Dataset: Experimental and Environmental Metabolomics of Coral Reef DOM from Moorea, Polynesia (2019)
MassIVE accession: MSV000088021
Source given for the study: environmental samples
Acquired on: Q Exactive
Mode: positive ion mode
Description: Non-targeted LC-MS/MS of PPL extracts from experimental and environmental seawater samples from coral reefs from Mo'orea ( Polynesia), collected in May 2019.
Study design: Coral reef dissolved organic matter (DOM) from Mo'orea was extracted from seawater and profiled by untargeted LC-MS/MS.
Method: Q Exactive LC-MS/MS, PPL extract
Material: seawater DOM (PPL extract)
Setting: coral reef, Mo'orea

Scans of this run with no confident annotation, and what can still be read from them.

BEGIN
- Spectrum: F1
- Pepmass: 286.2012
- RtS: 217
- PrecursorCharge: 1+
[81.070,9] = C6H9+
[84.045,4] = C4H6NO+
[84.081,5] = C5H10N+
[115.075,4] = C6H11O2+
[116.079,4]
[123.117,25] = C9H15+
[140.143,9] = C9H18N+
[195.113,9]
[240.113,8]
[244.118,4]
[251.091,3]
[268.107,13]
[269.100,3]
[286.202,100] = precursor
END
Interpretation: Tentative composition C15H28NO4+. Confidence 0.81.

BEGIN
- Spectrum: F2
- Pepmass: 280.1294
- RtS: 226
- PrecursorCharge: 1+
[85.029,9] = C4H5O2+
[90.055,3]
[97.076,8] = C5H9N2+
[122.060,8] = C7H8NO+
[123.092,4] = C7H11N2+
[128.071,8] = C6H10NO2+
[135.092,13] = C8H11N2+
[156.066,14] = C7H10NO3+
[163.087,100] = C9H11N2O+
[191.081,9] = C10H11N2O2+
[234.125,3]
[262.110,4]
[262.146,5]
[280.127,10] = precursor
END
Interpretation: Tentative composition C13H18N3O4+. Confidence 0.51.

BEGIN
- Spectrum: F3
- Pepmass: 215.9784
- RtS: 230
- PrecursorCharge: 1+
[92.049,6] = C6H6N+
[95.049,3]
[106.029,7] = C6H4NO+
[124.022,7] = C6H6NS+
[134.006,15] = C7H4NS+
[139.075,3]
[141.978,2] = C5H4NS2+
[152.017,19] = C7H6NOS+
[153.978,7] = C6H4NS2+
[163.075,3]
[169.973,20] = C6H4NOS2+
[181.086,20]
[199.096,5]
[215.979,100] = precursor
END
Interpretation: Composition C7H6NO3S2+; not identified further. Confidence 0.99.

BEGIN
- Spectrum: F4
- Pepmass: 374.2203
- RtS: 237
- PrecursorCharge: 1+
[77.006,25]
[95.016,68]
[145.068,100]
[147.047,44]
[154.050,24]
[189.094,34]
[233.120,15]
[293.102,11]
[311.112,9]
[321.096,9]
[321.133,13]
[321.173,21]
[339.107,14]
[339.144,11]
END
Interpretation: By mass alone: 154.050 C7H8NO3+.

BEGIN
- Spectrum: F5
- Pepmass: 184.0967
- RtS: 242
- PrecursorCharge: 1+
[83.049,19] = C5H7O+
[86.060,18] = C4H8NO+
[97.065,28] = C6H9O+
[97.101,28] = C7H13+
[100.076,35] = C5H10NO+
[110.060,19] = C6H8NO+
[111.117,21]
[121.101,33]
[124.076,100] = C7H10NO+
[138.091,31] = C8H12NO+
[139.112,93]
[156.138,85]
[166.085,22]
[184.097,51] = precursor
END
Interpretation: C9H14NO3+; most likely C9H13NO3 as [M+H]+. No structure assigned. Confidence 0.85.

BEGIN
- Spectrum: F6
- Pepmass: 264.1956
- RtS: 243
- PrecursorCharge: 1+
[98.096,10] = C6H12N+
[107.086,8] = C8H11+
[121.101,28]
[123.117,5] = C9H15+
[124.112,14] = C8H14N+
[149.096,7] = C10H13O+
[165.091,7] = C10H13O2+
[167.107,8] = C10H15O2+
[193.086,13]
[211.097,18]
[229.107,6]
[232.145,4] = C15H20O2+•
[247.118,11]
[264.196,100] = precursor
END
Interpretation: C16H26NO2+; most likely C16H25NO2 as [M+H]+. No structure assigned. Confidence 0.80.

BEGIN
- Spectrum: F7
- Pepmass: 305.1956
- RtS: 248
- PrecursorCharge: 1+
[81.070,25] = C6H9+
[97.065,23] = C6H9O+
[107.086,21] = C8H11+
[109.101,20] = C8H13+
[143.027,35]
[145.028,39]
[149.096,21] = C10H13O+
[167.107,20] = C10H15O2+
[181.122,26]
[215.064,27]
[221.154,25] = C14H21O2+
[243.059,100]
[251.164,22] = C15H23O3+
[287.138,31]
END
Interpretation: Tentative composition C15H29O6+. This ion alone may not settle the call. Confidence 0.79.

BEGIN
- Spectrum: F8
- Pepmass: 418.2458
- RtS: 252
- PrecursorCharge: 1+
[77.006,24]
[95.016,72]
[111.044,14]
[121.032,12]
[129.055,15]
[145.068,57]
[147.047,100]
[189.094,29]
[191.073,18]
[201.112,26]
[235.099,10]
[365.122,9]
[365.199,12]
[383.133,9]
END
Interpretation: Tentative composition C17H38NO10+. What was isolated is the M+2 isotope of that ion.

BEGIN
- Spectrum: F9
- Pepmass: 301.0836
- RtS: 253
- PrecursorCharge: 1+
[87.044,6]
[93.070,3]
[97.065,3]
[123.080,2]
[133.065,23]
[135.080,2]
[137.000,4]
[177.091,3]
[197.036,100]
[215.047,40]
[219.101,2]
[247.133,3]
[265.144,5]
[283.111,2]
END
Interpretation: Formula candidates: C13H18O6P+ (score 0.73, explains 89%); C18H14NaO3+ (score 0.09, explains 80%). If right, neutral C13H17O6P, [M+H]+. Under C13H18O6P+: main product ions: 215.047 C9H12O4P+, 197.036 C9H10O3P+, 133.065 C9H9O+, 87.044 C4H7O2+.

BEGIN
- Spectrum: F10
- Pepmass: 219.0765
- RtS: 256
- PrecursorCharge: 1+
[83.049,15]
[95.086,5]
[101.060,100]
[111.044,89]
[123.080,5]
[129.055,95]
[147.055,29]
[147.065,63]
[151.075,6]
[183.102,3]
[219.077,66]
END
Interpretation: Tentative composition C11H11N2O3+.

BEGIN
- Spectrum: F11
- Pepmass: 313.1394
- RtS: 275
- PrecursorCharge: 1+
[98.060,17] = C5H8NO+
[101.060,100] = C5H9O2+
[120.081,21] = C8H10N+
[122.060,15] = C7H8NO+
[123.080,4]
[136.076,4]
[151.075,3]
[156.066,5] = C7H10NO3+
[164.071,16] = C9H10NO2+
[196.097,17] = C10H14NO3+
[217.122,3]
[231.138,3]
[249.149,16]
[277.144,6]
END
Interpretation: Tentative composition C14H21N2O6+. The call may need more than this one scan. Confidence 0.70.

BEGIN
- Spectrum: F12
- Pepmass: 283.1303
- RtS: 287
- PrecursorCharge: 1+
[81.070,4]
[93.070,6] = C7H9+
[95.086,5] = C7H11+
[97.065,6] = C6H9O+
[107.086,7] = C8H11+
[111.080,4]
[113.000,100] = C3H6KO2+
[125.060,4]
[135.117,17] = C10H15+
[153.127,29] = C10H17O+
[201.127,4]
[219.138,5]
[247.133,6]
[265.143,6]
END
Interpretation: C13H24KO4+; most likely C13H24O4 as [M+K]+. No structure assigned. This ion alone may not settle the call. Confidence 0.81.

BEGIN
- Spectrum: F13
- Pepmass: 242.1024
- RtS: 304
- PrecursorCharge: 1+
[96.044,15] = C5H6NO+
[114.055,25] = C5H8NO2+
[132.066,19] = C5H10NO3+
[156.066,14] = C7H10NO3+
[161.096,25]
[164.070,22] = C9H10NO2+
[174.076,100] = C7H12NO4+
[179.107,25]
[182.081,21] = C9H12NO3+
[189.091,17]
[197.129,40]
[207.102,65]
[225.112,51]
[242.103,68] = precursor
END
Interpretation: Tentative composition C11H16NO5+. Confidence 0.82.

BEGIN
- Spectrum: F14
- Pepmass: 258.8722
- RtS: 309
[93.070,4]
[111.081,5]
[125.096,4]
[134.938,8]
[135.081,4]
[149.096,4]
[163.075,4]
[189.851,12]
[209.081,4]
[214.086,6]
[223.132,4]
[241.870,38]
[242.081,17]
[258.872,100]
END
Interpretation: No confident match or formula.

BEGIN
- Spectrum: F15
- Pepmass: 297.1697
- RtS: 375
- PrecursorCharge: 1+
[81.070,49] = C6H9+
[95.086,50] = C7H11+
[107.086,61] = C8H11+
[109.065,56] = C7H9O+
[113.000,100]
[119.086,54] = C9H11+
[131.086,63] = C10H11+
[133.101,49] = C10H13+
[173.133,65] = C13H17+
[179.107,56] = C11H15O2+
[201.127,76] = C14H17O+
[219.138,84] = C14H19O2+
[233.117,64] = C14H17O3+
[279.123,77]
END
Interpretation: Composition C16H25O5+; not identified further. This scan alone may not settle the call. Confidence 0.98.
